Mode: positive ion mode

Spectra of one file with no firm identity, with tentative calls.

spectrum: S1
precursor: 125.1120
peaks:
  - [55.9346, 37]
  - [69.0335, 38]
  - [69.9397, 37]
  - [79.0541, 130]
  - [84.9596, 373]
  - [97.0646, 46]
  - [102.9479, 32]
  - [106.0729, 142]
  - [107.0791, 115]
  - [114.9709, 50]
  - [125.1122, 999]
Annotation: Unknown.

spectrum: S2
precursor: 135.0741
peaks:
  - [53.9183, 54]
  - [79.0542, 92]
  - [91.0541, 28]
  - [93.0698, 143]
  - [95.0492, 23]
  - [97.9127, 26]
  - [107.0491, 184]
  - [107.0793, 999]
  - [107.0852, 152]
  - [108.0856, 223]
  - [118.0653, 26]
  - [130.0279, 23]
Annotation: Precursor loses CO to 107.0793.

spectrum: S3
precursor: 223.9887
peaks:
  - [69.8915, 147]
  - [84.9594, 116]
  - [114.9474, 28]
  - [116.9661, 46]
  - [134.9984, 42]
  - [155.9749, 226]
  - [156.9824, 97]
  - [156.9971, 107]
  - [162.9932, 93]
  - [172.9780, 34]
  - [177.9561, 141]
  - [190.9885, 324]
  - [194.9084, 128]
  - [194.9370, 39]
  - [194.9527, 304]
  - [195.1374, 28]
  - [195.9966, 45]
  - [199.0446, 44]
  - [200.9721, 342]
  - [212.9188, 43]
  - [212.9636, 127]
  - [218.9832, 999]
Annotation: Reads as inorganic or metal-containing ion.

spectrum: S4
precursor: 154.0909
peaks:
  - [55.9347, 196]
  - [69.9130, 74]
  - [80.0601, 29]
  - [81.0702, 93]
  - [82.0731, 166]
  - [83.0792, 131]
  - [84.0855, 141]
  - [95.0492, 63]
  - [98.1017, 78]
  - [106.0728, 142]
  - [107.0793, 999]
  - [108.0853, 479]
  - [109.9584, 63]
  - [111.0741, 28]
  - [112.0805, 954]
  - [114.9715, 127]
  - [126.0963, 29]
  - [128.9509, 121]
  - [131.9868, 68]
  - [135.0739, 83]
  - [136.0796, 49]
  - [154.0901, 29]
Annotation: Precursor loses C2H2O to 112.0805.

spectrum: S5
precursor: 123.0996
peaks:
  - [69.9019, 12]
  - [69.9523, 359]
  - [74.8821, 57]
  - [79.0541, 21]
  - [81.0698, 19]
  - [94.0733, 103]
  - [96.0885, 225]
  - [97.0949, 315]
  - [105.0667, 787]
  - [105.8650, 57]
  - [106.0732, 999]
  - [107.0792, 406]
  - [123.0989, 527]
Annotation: Precursor loses NH3 to 106.0732, HCN to 96.0885.

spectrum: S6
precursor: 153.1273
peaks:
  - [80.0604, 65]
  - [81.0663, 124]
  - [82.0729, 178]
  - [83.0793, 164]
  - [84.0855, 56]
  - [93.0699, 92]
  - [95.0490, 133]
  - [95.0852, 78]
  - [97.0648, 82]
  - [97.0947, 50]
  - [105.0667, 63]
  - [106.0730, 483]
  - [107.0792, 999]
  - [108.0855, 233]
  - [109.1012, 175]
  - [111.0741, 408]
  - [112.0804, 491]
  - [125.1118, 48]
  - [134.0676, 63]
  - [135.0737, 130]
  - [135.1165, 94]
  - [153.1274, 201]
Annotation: Composition C10H17O+; not identified further. Some main peaks are unassigned, so the spectrum may be mixed.

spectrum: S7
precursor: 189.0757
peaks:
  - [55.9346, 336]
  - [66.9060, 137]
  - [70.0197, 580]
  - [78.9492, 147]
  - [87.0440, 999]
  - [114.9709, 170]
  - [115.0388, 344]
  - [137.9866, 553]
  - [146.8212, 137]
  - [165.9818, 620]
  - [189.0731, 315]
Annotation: Best ion formula, uncertain: C8H13O5+. This spectrum alone may not be enough to confirm it. Some main peaks are unassigned, so the spectrum may be mixed.

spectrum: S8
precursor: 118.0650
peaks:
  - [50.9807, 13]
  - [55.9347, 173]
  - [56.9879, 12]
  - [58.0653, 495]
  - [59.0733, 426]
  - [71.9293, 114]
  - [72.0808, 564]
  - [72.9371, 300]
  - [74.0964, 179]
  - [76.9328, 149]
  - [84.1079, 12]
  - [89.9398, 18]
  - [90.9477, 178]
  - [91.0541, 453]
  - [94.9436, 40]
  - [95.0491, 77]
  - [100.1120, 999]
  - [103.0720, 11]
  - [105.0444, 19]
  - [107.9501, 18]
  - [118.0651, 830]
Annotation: Composition C8H8N+; not identified further. Some main peaks are unassigned, so the spectrum may be mixed.

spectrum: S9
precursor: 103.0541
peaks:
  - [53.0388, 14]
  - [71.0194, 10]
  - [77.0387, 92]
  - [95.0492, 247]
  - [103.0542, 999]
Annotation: Composition C8H7+; not identified further.

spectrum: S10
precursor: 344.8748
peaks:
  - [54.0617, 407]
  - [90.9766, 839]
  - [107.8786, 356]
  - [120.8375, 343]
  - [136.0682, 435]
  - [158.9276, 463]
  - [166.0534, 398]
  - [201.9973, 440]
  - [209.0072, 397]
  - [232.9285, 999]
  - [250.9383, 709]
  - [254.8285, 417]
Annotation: Reads as inorganic or metal-containing ion.

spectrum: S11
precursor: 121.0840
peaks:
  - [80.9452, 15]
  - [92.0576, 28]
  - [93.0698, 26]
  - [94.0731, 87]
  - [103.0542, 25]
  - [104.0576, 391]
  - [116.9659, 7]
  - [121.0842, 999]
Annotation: Precursor loses NH3 to 104.0576, HCN to 94.0731.

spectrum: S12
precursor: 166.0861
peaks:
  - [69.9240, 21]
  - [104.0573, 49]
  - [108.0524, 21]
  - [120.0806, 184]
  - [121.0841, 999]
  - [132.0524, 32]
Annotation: Composition C9H12NO2+; not identified further. Some main peaks are unassigned, so the spectrum may be mixed.

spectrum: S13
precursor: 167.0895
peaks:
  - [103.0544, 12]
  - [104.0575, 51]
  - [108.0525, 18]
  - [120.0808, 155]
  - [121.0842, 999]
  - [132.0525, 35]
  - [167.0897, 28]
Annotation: Precursor loses CH2O2 to 121.0842.

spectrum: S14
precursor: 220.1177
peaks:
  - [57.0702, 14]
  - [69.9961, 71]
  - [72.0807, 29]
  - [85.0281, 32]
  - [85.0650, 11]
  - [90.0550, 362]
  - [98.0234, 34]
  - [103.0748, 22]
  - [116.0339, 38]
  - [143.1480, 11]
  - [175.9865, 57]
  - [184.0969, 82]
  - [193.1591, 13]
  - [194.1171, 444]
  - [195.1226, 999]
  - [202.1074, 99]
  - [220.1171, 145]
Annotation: Composition C9H18NO5+; not identified further. Some main peaks are unassigned, so the spectrum may be mixed.

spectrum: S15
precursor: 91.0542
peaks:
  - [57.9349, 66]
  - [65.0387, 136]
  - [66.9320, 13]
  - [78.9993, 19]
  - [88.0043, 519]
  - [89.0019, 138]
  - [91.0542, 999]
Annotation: Best ion formula, uncertain: C7H7+.
